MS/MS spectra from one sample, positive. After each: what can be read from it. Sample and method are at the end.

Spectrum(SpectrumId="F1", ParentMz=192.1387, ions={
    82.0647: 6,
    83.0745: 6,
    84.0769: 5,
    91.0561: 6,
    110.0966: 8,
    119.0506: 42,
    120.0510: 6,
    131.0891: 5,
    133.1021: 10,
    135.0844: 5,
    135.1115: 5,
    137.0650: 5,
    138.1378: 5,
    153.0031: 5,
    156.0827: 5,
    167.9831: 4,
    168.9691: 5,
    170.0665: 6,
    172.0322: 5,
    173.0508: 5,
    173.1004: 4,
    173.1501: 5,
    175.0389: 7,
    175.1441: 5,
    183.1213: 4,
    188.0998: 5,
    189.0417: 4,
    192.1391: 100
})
C12H18NO+; most likely C12H17NO as [M+H]+. No structure assigned. tR 4.9 min.

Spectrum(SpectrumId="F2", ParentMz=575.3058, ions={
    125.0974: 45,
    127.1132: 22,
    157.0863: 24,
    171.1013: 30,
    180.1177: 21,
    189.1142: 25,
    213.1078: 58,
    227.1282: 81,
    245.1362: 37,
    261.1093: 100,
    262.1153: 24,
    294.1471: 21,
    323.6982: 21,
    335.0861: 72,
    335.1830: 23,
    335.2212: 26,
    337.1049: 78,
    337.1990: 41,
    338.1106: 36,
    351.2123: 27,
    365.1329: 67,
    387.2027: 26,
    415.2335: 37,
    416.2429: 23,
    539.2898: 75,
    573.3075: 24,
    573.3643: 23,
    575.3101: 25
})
Composition C28H47O12+; not identified further. This scan alone may not settle the call. Some main peaks are unassigned, so the spectrum may be mixed. tR 5.0 min.

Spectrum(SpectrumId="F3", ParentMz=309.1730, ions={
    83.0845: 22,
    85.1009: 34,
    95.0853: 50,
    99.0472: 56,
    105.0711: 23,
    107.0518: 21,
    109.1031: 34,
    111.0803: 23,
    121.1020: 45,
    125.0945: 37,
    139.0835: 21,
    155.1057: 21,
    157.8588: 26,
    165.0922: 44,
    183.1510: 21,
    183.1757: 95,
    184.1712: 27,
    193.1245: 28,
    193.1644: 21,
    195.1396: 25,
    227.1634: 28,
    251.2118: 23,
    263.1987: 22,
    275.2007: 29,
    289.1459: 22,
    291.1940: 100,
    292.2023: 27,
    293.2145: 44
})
By mass alone: 121.1020 C9H13+, 85.1009 C6H13+, 83.0845 C6H11+. tR 5.2 min.

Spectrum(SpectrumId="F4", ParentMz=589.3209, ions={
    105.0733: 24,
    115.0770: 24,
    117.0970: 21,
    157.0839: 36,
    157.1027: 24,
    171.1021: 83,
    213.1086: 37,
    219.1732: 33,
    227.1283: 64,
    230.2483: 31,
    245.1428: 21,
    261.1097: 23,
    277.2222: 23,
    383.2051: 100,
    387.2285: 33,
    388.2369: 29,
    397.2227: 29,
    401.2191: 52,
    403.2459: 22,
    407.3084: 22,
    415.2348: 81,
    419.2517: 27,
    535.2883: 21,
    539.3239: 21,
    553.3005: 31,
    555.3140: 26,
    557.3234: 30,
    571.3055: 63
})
Composition C29H49O12+; not identified further. This scan alone may not settle the call. tR 5.3 min.

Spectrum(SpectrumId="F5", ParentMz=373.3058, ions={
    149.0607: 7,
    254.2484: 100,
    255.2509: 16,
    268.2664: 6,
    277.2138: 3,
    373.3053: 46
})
C20H41N2O4+; most likely C20H40N2O4 as [M+H]+. No structure assigned. Likely class: Carboxylic acids and derivatives. tR 5.3 min.
Annotated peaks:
- 373.3053 = precursor
- 254.2484 = C16H32NO+
- 149.0607 = C9H9O2+
Possible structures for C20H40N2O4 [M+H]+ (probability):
- CCCCCCCCCCCCCC(=O)NCCN(CCO)CC(=O)O: 41%
- CCCCCCCCCCCC(=O)N(CC)CCN(CCO)CC(=O)O: 9%
- CCCCCCCCCCCCCC(=O)NCCN(CC(=O)O)C(C)O: 5%
- none of these: 45%

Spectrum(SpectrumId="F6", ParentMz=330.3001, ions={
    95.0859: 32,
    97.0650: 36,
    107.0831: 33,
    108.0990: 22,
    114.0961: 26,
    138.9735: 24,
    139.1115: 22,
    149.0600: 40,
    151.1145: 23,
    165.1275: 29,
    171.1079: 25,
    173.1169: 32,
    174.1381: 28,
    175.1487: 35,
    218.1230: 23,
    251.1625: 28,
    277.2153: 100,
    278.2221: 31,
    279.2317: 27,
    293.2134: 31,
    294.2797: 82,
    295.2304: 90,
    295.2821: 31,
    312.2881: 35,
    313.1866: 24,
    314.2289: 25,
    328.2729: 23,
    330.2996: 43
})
Ion formula probably C19H40NO3+. This scan alone may not settle the call. Some main peaks are unassigned, so the spectrum may be mixed. tR 5.4 min.

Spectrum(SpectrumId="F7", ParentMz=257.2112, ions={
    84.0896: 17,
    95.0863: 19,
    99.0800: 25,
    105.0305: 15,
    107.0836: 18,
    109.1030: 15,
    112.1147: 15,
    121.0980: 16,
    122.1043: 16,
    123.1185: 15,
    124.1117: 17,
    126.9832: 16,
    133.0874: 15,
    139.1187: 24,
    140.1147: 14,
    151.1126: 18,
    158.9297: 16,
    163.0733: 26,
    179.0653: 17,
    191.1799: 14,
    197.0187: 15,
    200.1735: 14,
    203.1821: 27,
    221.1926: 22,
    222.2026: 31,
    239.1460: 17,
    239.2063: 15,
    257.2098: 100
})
Ion formula probably C15H29O3+. Some main peaks are unassigned, so the spectrum may be mixed. tR 5.7 min.

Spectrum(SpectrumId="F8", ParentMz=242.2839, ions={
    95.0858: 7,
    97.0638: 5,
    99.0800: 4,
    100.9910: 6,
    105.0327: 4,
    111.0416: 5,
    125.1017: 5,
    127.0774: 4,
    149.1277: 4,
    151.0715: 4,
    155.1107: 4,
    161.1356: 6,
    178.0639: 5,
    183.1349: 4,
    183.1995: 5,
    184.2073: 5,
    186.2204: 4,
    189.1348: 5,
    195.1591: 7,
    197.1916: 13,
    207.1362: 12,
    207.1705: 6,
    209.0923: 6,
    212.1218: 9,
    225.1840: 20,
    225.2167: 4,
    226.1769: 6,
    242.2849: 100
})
Ion formula probably C16H36N+. tR 5.8 min.

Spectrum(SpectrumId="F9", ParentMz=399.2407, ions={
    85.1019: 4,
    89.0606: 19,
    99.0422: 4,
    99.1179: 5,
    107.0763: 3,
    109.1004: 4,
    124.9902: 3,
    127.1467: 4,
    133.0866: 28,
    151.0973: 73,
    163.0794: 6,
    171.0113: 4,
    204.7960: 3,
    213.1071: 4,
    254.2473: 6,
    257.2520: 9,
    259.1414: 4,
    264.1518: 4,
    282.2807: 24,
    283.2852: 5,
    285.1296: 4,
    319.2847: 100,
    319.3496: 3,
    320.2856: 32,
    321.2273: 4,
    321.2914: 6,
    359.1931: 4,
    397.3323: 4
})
Tentatively 2-[2-(2-dodecoxyethoxy)ethoxy]ethyl hydrogen sulfate, CCCCCCCCCCCCOCCOCCOCCOS(=O)(=O)O or a related isomer (C18H38O7S, [M+H]+). Likely class: Organic sulfuric acids and derivatives. tR 5.9 min.
Annotated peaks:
- 321.2273 = C16H33O6+
- 319.2847 = C18H39O4+
- 163.0794 = C7H15O2S+
- 151.0973 = C6H15O4+
- 133.0866 = C6H13O3+
- 99.1179 = C7H15+
- 89.0606 = C4H9O2+
- 85.1019 = C6H13+
Possible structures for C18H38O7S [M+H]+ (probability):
- 2-[2-(2-dodecoxyethoxy)ethoxy]ethyl hydrogen sulfate, CCCCCCCCCCCCOCCOCCOCCOS(=O)(=O)O: 52%
- none of these: 48%

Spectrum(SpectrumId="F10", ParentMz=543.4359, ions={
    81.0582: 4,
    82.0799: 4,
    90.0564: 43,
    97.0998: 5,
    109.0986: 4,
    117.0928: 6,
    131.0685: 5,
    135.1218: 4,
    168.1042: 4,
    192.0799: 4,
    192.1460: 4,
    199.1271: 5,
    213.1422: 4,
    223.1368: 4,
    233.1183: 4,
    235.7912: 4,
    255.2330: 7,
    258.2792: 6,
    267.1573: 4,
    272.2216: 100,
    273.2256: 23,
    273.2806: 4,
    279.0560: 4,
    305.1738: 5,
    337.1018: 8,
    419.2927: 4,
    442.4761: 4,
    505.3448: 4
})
Possibly a dimer of the ion at 272.2216. By mass alone: 97.0998 C7H13+, 90.0564 C3H8NO2+. tR 5.9 min.

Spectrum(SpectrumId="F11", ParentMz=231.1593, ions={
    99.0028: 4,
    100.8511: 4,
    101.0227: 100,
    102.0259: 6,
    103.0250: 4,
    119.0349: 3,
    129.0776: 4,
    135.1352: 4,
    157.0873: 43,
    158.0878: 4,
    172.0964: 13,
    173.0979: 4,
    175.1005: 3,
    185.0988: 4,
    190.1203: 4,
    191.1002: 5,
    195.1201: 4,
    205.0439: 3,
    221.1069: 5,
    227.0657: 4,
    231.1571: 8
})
C12H23O4+; most likely C12H22O4 as [M+H]+. No structure assigned. This scan alone may not settle the call. tR 5.9 min.
Annotated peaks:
- 231.1571 = precursor
- 157.0873 = C8H13O3+
- 101.0227 = C4H5O3+
Possible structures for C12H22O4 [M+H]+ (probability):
- Dibutyl succinate, CCCCOC(=O)CCC(=O)OCCCC: 36%
- 4-octoxy-4-oxobutanoic acid, CCCCCCCCOC(=O)CCC(=O)O: 3%
- none of these: 61%

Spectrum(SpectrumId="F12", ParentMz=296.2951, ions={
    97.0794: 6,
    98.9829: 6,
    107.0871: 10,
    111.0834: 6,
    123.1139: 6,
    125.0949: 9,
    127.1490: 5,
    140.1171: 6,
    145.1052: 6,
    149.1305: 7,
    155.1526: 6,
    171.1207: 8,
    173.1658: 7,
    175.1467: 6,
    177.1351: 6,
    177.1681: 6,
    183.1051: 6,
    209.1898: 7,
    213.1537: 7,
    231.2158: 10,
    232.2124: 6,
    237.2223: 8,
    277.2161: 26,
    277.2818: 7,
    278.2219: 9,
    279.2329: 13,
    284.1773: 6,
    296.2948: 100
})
Mass differences fit C3H9N to 237.2223. By mass alone: 127.1490 C9H19+. tR 5.9 min.

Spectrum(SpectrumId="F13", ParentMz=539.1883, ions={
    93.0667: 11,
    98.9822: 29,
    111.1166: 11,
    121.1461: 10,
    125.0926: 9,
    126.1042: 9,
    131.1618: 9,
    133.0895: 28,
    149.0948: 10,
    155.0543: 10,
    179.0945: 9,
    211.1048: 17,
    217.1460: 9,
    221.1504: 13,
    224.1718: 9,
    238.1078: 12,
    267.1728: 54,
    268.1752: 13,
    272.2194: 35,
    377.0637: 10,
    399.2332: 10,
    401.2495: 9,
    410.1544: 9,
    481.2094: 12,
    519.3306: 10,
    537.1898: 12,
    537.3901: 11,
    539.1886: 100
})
By mass alone: 111.1166 C8H15+. tR 5.9 min.

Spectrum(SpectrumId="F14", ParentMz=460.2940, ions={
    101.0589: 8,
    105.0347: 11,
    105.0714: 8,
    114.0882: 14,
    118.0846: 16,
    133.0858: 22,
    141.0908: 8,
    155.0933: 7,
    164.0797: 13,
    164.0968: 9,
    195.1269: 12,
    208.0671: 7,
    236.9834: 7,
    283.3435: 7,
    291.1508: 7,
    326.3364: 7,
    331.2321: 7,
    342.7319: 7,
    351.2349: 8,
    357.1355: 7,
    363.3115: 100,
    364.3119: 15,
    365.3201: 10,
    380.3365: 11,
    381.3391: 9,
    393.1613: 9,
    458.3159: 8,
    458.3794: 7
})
Ion formula probably C20H46NO8S+. Another ion of the same compound would help confirm this. tR 6.0 min.
Annotated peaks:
- 363.3115 = C20H43O5+
- 351.2349 = C17H35O7+
- 331.2321 = C18H35O3S+
- 141.0908 = C8H13O2+
- 133.0858 = C6H13O3+
- 105.0714 = C8H9+
- 105.0347 = C7H5O+
- 101.0589 = C5H9O2+

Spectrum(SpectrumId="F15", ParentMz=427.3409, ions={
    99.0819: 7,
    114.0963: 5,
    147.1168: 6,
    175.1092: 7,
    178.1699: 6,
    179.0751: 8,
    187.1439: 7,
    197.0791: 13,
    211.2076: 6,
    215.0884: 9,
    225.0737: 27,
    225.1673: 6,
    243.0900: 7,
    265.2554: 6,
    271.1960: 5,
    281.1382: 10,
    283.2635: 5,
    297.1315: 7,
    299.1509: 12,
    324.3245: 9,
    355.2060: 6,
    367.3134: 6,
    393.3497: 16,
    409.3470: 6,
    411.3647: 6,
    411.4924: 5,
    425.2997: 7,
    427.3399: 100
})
By mass alone: 99.0819 C6H11O+. tR 7.2 min.

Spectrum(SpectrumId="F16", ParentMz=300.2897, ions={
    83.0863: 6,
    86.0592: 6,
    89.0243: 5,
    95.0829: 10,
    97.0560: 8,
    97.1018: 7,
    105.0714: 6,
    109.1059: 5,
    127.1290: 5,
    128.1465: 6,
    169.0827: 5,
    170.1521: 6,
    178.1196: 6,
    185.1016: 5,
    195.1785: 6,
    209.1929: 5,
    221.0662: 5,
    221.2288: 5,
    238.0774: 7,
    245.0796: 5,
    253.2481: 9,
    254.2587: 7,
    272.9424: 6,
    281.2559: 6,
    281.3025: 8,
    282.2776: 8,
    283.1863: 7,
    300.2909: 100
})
Ion formula probably C18H38NO2+. tR 7.3 min.

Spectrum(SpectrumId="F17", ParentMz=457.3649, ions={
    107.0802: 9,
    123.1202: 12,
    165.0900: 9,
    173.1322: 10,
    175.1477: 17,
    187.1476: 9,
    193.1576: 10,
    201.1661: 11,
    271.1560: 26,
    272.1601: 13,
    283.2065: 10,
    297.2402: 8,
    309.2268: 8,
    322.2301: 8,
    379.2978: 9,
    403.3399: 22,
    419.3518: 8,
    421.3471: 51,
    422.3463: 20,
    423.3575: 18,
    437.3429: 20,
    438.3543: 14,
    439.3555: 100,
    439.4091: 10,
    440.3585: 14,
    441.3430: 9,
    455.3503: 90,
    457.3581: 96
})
Mass differences fit H2O to 439.3555. By mass alone: 107.0802 C3H11N2O2+. tR 7.4 min.

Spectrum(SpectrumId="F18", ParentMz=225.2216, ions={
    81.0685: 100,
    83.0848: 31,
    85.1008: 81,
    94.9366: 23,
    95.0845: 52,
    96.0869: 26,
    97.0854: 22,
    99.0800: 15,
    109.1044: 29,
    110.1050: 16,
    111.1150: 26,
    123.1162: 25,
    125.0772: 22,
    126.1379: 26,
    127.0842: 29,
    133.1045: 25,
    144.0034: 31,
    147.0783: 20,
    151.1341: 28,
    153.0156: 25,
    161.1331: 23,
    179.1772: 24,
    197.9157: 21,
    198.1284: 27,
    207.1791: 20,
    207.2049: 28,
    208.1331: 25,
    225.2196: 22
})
Ion formula probably C15H29O+. Some main peaks are unassigned, so the spectrum may be mixed. tR 7.4 min.

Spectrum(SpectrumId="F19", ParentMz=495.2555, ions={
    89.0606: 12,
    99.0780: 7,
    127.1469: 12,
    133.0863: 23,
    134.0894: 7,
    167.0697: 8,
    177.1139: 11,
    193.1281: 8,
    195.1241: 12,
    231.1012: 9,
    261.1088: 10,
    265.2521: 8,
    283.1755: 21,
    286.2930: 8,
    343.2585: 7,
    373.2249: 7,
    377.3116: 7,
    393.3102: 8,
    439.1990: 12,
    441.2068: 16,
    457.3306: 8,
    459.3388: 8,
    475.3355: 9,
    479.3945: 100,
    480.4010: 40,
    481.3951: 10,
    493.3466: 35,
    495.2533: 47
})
By mass alone: 127.1469 C9H19+, 89.0606 C4H9O2+. tR 7.4 min.

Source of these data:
Sample origin: Homo sapiens
Mass spectrometer: maXis (Bruker Daltonics maXis series)
Preparation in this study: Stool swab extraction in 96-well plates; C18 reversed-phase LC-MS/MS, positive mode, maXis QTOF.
Material: human stool
Data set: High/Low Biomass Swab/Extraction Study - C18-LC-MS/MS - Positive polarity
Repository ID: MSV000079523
